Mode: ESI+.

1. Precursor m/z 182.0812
> (165.074 11.1)
> (164.071 100.0) = C9H10NO2+ (H2O lost)
> (159.969 18.3)
> (141.959 18.4)
> (137.079 7.0)
> (136.076 71.2) = C8H10NO+ (CH2O2 lost)
> (131.974 29.2)
> (113.964 77.7)
> (105.034 11.6) = C7H5O+ (C2H7NO2 lost)
> (72.937 8.3)
What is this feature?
Ion C9H12NO3+, likely [M+H]+ of C9H11NO3; structure open. Estimated probability 0.89. Retention 2.4 min.

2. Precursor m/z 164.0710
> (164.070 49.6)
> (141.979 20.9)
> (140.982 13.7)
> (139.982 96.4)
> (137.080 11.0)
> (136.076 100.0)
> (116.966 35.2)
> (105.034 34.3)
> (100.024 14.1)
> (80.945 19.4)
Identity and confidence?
The ion is C9H10NO2+. A better scan would help confirm this. Some main peaks are unassigned, so the spectrum may be mixed. Retention 2.4 min.

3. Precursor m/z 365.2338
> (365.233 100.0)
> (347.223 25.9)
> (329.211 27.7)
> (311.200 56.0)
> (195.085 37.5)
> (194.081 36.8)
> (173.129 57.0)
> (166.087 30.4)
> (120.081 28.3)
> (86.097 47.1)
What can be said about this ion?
Precursor loses H2O to 347.223, 2 H2O to 329.211. Low-mass fragments fit 120.081 C8H10N+, 86.097 C5H12N+. No confident formula. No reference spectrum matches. Retention 2.4 min.

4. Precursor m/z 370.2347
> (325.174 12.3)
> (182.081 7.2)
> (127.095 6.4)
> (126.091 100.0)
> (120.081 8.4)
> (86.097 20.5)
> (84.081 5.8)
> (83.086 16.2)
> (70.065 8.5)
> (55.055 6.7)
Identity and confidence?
Low-mass fragments fit 120.081 C8H10N+, 86.097 C5H12N+, 84.081 C5H10N+, 83.086 C6H11+, 70.065 C4H8N+, 55.055 C4H7+. Formula candidates: C18H32N3O5+ (92% of fragment height). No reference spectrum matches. Retention 2.4 min.

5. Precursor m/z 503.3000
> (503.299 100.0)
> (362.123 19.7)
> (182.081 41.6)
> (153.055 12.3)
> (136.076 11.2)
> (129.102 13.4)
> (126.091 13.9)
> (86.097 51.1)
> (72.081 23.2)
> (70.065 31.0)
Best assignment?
Low-mass fragments fit 153.055 C8H9O3+, 86.097 C5H12N+, 72.081 C4H10N+, 70.065 C4H8N+. No confident formula. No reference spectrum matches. Retention 2.6 min.

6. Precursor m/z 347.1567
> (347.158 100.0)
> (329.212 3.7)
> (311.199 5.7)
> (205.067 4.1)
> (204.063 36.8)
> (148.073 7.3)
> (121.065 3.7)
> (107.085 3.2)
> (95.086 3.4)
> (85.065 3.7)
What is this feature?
Low-mass fragments fit 107.085 C8H11+, 95.086 C7H11+. No confident formula. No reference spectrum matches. Retention 2.6 min.

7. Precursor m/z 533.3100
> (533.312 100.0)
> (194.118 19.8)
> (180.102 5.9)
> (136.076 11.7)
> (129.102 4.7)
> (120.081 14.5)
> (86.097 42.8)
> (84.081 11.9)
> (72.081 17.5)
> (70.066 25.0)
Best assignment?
Low-mass fragments fit 120.081 C8H10N+, 86.097 C5H12N+, 84.081 C5H10N+, 72.081 C4H10N+, 70.066 C4H8N+. No confident formula. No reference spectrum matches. Retention 2.6 min.

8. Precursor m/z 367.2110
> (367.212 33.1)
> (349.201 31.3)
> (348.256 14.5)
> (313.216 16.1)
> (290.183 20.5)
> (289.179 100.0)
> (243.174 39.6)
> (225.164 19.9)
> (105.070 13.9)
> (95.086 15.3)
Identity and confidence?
Precursor loses H2O to 349.201. Low-mass fragments fit 105.070 C8H9+, 95.086 C7H11+. Formula candidates: C21H27N4O2+ (86% of fragment height). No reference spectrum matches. Retention 2.7 min.

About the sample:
Sample origin: Rattus norvegicus
Instrument: Q Exactive
Material: feces
Project: ONR RatStudy
Accession: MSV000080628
